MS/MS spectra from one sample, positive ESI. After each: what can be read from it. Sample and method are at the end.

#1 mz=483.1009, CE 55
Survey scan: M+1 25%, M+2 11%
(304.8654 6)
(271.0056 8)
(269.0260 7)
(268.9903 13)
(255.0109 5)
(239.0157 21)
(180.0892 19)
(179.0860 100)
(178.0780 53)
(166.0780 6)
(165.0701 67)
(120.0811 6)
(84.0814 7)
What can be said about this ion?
Low-mass fragments fit 120.0811 C8H10N+, 84.0814 C5H10N+. Elutes at 603 s.

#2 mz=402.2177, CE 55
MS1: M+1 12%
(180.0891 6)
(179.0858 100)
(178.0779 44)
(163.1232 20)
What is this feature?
Tentative composition C25H28N3O2+. Estimated probability 0.66. Elutes at 606 s.
Peak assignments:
179.0858 C14H11+
178.0779 C14H10+•
163.1232 C10H15N2+

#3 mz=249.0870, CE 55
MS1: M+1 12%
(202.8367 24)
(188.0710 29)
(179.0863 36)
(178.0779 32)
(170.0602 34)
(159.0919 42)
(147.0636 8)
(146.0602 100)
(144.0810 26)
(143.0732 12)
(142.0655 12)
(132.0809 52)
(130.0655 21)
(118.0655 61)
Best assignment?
Tentatively 2-(carboxyamino)-3-(1H-indol-3-yl)propanoic acid, O=C(O)NC(Cc1c[nH]c2ccccc12)C(=O)O (C12H12N2O4, [M+H]+). Class: Carboxylic acids and derivatives. Estimated probability 0.63. Elutes at 592 s.
Candidates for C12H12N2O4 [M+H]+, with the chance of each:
2-(carboxyamino)-3-(1H-indol-3-yl)propanoic acid, O=C(O)NC(Cc1c[nH]c2ccccc12)C(=O)O, p=63%
3-(2-amino-2-carboxyethyl)indole-1-carboxylic acid, NC(Cc1cn(C(=O)O)c2ccccc12)C(=O)O, p=3%
something else, p=34%
Peak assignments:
188.0710 C11H10NO2+ loss of CH3NO2
170.0602 C11H8NO+ loss of CH5NO3
159.0919 C10H11N2+ loss of C2H2O4
146.0602 C9H8NO+ loss of C3H5NO3
144.0810 C10H10N+ loss of C2H3NO4
143.0732 C10H9N+•
142.0655 C10H8N+ loss of C2H5NO4
132.0809 C9H10N+ loss of C3H3NO4
130.0655 C9H8N+ loss of C3H5NO4
118.0655 C8H8N+ loss of C4H5NO4

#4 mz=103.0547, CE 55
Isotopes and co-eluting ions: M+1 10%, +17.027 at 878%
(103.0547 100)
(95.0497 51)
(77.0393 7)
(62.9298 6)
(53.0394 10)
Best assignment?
Composition C8H7+; not identified further. This scan alone may not settle the call. Elutes at 591 s.

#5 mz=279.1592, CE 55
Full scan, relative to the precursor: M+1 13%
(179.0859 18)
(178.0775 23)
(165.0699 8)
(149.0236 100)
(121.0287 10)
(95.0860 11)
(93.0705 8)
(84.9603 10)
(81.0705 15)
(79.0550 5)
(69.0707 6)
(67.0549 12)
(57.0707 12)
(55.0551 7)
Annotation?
C16H23O4+; most likely C16H22O4 as [M+H]+. No structure assigned. Class: Benzene and substituted derivatives. Estimated probability 0.92. Elutes at 606 s.
Candidates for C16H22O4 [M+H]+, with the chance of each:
Dibutyl phthalate, CCCCOC(=O)c1ccccc1C(=O)OCCCC, p=30%
Diisobutyl phthalate, CC(C)COC(=O)c1ccccc1C(=O)OCC(C)C, p=8%
something else, p=62%
Peak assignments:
179.0859 C14H11+ loss of C2H12O4
178.0775 C14H10+•
165.0699 C13H9+ loss of C3H14O4
149.0236 C8H5O3+ loss of C8H18O
121.0287 C7H5O2+ loss of C9H18O2
95.0860 C7H11+ loss of C9H12O4
93.0705 C7H9+ loss of C9H14O4
81.0705 C6H9+ loss of C10H14O4
79.0550 C6H7+
69.0707 C5H9+
67.0549 C5H7+
57.0707 C4H9+
55.0551 C4H7+

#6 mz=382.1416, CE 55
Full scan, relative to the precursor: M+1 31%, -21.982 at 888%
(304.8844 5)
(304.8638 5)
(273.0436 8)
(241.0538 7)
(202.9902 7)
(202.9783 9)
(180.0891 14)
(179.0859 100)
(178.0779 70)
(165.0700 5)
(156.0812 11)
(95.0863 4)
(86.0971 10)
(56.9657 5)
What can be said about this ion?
C23H21NNaO3+; most likely C23H21NO3 as [M+Na]+. No structure assigned. Another ion of the same compound would help confirm this. Estimated probability 0.90. Elutes at 592 s.
Peak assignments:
179.0859 C14H11+
178.0779 C14H10+•
165.0700 C13H9+
156.0812 C11H10N+
95.0863 C7H11+
86.0971 C5H12N+

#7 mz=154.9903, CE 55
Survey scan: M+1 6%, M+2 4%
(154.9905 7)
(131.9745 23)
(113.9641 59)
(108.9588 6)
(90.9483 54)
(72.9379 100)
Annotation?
Likely inorganic or metal-containing ion. Estimated probability 0.80. Elutes at 605 s.

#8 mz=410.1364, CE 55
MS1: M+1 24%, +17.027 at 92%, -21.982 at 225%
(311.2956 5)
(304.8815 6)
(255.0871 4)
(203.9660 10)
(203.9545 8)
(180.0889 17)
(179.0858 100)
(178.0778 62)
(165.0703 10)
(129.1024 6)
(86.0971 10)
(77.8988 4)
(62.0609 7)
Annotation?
Tentatively Fmoc-phenylalanine, O=C(NC(Cc1ccccc1)C(=O)O)OCC1c2ccccc2-c2ccccc21 (C24H21NO4, [M+Na]+). Another ion of the same compound would help confirm this. Estimated probability 0.62. Elutes at 598 s.
Peak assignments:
179.0858 C14H11+
178.0778 C14H10+•
165.0703 C13H9+
86.0971 C5H12N+
62.0609 C2H8NO+

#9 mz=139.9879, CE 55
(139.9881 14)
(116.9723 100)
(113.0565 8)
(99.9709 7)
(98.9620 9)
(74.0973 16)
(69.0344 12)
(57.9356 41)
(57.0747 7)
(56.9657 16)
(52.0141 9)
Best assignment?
Likely inorganic or metal-containing ion. This scan alone may not settle the call. Estimated probability 0.78. Elutes at 599 s.

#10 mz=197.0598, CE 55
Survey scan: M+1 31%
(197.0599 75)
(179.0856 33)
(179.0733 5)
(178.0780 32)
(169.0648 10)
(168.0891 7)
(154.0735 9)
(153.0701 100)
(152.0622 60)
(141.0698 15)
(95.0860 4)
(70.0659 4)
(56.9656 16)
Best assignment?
Tentatively 6H-benzo[c]chromen-6-one, O=c1oc2ccccc2c2ccccc12 (C13H8O2, [M+H]+). Estimated probability 0.53. Elutes at 595 s.
Candidates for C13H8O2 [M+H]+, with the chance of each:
6H-benzo[c]chromen-6-one, O=c1oc2ccccc2c2ccccc12, p=53%
something else, p=47%
Peak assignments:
197.0599 precursor
169.0648 C12H9O+ loss of CO
153.0701 C12H9+ loss of CO2
152.0622 C12H8+•
141.0698 C11H9+ loss of C2O2

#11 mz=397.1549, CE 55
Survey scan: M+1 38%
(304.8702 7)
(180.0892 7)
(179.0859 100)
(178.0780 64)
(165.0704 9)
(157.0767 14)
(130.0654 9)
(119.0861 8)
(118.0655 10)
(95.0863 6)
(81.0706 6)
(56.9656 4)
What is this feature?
C25H21N2O3+; most likely C25H20N2O3 as [M+H]+. No structure assigned. Class: Fluorenes. Estimated probability 0.86. Elutes at 602 s.
Candidates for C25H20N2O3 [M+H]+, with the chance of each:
O=C(NCC(=O)c1c[nH]c2ccccc12)OCC1c2ccccc2-c2ccccc21 (in silico), p=19%
something else, p=81%
Peak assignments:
179.0859 C14H11+
178.0780 C14H10+•
165.0704 C13H9+
157.0767 C10H9N2+
130.0654 C9H8N+
119.0861 C9H11+
118.0655 C8H8N+
95.0863 C7H11+
81.0706 C6H9+

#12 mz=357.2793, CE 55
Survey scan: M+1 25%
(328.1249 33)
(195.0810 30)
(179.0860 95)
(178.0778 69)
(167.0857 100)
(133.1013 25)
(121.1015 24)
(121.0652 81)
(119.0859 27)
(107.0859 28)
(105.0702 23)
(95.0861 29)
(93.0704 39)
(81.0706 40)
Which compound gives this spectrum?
Low-mass fragments fit 133.1013 C10H13+, 121.1015 C9H13+, 121.0652 C8H9O+, 119.0859 C9H11+, 107.0859 C8H11+, 105.0702 C8H9+, 95.0861 C7H11+, 93.0704 C7H9+, 81.0706 C6H9+. Elutes at 603 s.

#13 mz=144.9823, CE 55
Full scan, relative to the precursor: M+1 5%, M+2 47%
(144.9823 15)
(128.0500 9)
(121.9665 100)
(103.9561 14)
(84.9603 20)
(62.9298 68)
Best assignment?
Likely inorganic or metal-containing ion. Estimated probability 0.80. Elutes at 604 s.

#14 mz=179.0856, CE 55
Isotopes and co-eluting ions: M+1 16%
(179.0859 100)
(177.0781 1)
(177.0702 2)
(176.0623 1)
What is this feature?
Composition C14H11+; not identified further. May be an in-source fragment. Elutes at 606 s.

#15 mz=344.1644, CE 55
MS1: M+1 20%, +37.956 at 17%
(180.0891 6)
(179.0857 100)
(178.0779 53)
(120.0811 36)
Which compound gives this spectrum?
C23H22NO2+; most likely C23H21NO2 as [M+H]+. No structure assigned. Estimated probability 0.88. Elutes at 609 s.
Candidates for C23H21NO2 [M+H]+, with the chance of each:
9H-fluoren-9-ylmethyl (2S)-2-amino-3-phenylpropanoate, NC(Cc1ccccc1)C(=O)OCC1c2ccccc2-c2ccccc21, p=48%
2-(9H-fluoren-9-ylmethylamino)-3-phenylpropanoic acid, O=C(O)C(Cc1ccccc1)NCC1c2ccccc2-c2ccccc21, p=16%
something else, p=36%
Peak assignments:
179.0857 C14H11+ loss of C9H11NO2
178.0779 C14H10+•
120.0811 C8H10N+

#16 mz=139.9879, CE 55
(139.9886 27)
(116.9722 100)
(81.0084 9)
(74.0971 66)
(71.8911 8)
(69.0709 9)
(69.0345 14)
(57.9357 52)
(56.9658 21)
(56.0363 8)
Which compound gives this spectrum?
Likely inorganic or metal-containing ion. This scan alone may not settle the call. Estimated probability 0.78. Elutes at 610 s.

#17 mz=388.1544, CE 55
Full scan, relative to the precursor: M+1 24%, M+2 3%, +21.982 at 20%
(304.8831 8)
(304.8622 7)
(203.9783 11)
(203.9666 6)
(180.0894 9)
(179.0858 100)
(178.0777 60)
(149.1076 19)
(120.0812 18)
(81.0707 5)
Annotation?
Tentative composition C24H22NO4+. Another ion of the same compound would help confirm this. Estimated probability 0.82. Elutes at 608 s.
Peak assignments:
179.0858 C14H11+
178.0777 C14H10+•
120.0812 C8H10N+
81.0707 C6H9+

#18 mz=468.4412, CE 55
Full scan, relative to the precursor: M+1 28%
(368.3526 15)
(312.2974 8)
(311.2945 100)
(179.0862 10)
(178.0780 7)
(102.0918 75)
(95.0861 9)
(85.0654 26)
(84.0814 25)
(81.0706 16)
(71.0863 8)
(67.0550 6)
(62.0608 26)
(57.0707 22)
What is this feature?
C29H58NO3+; most likely C29H57NO3 as [M+H]+. No structure assigned. Estimated probability 0.75. Elutes at 611 s.
Peak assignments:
368.3526 C23H46NO2+ loss of C6H12O
102.0918 C5H12NO+
95.0861 C7H11+
85.0654 C5H9O+
84.0814 C5H10N+
81.0706 C6H9+
71.0863 C5H11+
67.0550 C5H7+
62.0608 C2H8NO+
57.0707 C4H9+

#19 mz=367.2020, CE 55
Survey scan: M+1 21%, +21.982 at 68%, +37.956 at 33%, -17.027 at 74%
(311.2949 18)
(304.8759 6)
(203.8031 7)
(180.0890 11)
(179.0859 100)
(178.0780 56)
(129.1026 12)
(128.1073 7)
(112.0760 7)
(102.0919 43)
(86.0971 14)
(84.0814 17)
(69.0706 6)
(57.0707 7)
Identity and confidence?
C22H27N2O3+; most likely C22H26N2O3 as [M+H]+. No structure assigned. Estimated probability 0.76. Elutes at 597 s.
Candidates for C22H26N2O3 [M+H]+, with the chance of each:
CC(=O)NCCCCCNC(=O)OCC1c2ccccc2-c2ccccc21 (in silico), p=12%
something else, p=88%
Peak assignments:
179.0859 C14H11+ loss of C8H16N2O3
178.0780 C14H10+•
129.1026 C6H13N2O+
128.1073 C7H14NO+
112.0760 C6H10NO+
102.0919 C5H12NO+
86.0971 C5H12N+
84.0814 C5H10N+
69.0706 C5H9+
57.0707 C4H9+

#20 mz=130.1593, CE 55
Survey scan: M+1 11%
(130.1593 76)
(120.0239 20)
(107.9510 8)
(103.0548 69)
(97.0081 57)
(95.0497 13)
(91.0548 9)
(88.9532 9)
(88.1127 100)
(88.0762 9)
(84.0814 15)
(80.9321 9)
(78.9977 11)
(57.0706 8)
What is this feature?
Tentative composition C8H20N+. Elutes at 607 s.

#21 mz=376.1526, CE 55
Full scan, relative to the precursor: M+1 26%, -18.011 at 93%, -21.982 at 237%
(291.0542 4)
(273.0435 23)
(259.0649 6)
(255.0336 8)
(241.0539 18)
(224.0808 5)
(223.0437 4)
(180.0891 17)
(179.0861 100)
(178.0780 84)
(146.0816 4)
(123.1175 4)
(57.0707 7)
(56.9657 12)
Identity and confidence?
C21H23NNaO4+; most likely C21H23NO4 as [M+Na]+. No structure assigned. Another ion of the same compound would help confirm this. Estimated probability 0.80. Elutes at 605 s.
Peak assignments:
179.0861 C14H11+ loss of C7H12NNaO4
178.0780 C14H10+•
146.0816 C6H12NO3+
123.1175 C9H15+
57.0707 C4H9+

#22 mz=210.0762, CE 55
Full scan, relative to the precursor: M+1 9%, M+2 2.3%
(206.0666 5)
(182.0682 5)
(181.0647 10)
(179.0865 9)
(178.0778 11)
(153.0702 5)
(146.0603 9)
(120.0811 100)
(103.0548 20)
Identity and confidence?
[M+H]+ of C10H11NO4, probably 2-(carboxyamino)-3-phenylpropanoic acid, O=C(O)NC(Cc1ccccc1)C(=O)O. Class: Carboxylic acids and derivatives. Estimated probability 0.74. Elutes at 600 s.
Candidates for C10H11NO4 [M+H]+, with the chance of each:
2-(carboxyamino)-3-phenylpropanoic acid, O=C(O)NC(Cc1ccccc1)C(=O)O, p=74%
something else, p=26%
Peak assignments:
146.0603 C9H8NO+ loss of CH2O2 + H2O
120.0811 C8H10N+ phenylalanine immonium
103.0548 C8H7+ loss of C2H5NO4

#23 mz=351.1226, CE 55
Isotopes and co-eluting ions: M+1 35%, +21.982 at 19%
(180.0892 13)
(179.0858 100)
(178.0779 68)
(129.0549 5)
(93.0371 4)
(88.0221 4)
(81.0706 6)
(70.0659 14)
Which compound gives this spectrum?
Low-mass fragments fit 129.0549 C6H9O3+, 81.0706 C6H9+, 70.0659 C4H8N+. Elutes at 598 s.

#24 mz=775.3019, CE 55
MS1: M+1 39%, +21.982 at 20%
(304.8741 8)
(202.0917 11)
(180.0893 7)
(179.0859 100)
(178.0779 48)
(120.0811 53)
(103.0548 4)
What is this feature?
Tentative composition C48H43N2O8+. Estimated probability 0.78. Elutes at 601 s.
Candidates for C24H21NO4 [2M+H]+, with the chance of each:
Fmoc-phenylalanine, O=C(NC(Cc1ccccc1)C(=O)O)OCC1c2ccccc2-c2ccccc21, p=30%
something else, p=70%
Peak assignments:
179.0859 C14H11+
178.0779 C14H10+•
120.0811 C8H10N+
103.0548 C8H7+

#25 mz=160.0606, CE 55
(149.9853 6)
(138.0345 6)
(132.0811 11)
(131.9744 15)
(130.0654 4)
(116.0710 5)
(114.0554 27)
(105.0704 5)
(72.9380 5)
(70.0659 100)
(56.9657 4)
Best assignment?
Tentative composition C6H10NO4+. The call may need more than this one scan. Estimated probability 0.84. Elutes at 602 s.
Candidates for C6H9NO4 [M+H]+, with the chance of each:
pyrrolidine-1,2-dicarboxylic acid, O=C(O)C1CCCN1C(=O)O, p=40%
something else, p=60%
Peak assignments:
116.0710 C5H10NO2+ loss of CO2
114.0554 C5H8NO2+ loss of CH2O2
70.0659 C4H8N+ loss of C2H2O4

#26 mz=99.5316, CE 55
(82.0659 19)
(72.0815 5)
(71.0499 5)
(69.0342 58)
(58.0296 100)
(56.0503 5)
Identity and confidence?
Not annotated. The spectrum may be mixed. Elutes at 604 s.

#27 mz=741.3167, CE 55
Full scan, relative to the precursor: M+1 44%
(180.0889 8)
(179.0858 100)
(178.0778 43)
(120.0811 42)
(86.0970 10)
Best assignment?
Low-mass fragments fit 120.0811 C8H10N+, 86.0970 C5H12N+. Often a marker: 120.0811 (phenylalanine immonium); isomers are possible. Elutes at 595 s.

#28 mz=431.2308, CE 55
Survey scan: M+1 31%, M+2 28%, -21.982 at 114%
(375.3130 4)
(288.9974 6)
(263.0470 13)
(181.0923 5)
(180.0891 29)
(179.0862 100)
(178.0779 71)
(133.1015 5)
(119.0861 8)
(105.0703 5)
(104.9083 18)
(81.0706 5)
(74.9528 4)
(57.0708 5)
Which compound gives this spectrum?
C25H32N2NaO3+; most likely C25H32N2O3 as [M+Na]+. No structure assigned. Another ion of the same compound would help confirm this. Estimated probability 0.78. Elutes at 592 s.
Peak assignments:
179.0862 C14H11+
178.0779 C14H10+•
133.1015 C10H13+
119.0861 C9H11+
105.0703 C8H9+
81.0706 C6H9+
57.0708 C4H9+

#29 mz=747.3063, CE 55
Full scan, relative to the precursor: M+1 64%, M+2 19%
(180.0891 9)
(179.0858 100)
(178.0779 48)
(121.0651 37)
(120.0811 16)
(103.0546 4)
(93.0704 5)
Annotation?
Low-mass fragments fit 121.0651 C8H9O+, 120.0811 C8H10N+, 93.0704 C7H9+. Often a marker: 120.0811 (phenylalanine immonium); isomers are possible. Elutes at 598 s.

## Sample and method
Organism: Bacteroides thetaiotaomicron
Instrument: Thermo Q-Exactive HF
Sample: method: Fmoc-derivatization-LC-HRMS; treatment: 13C-labelled inulin tracer; strain: ATCC 29148; time: 24 h; material: microbial cells
Study: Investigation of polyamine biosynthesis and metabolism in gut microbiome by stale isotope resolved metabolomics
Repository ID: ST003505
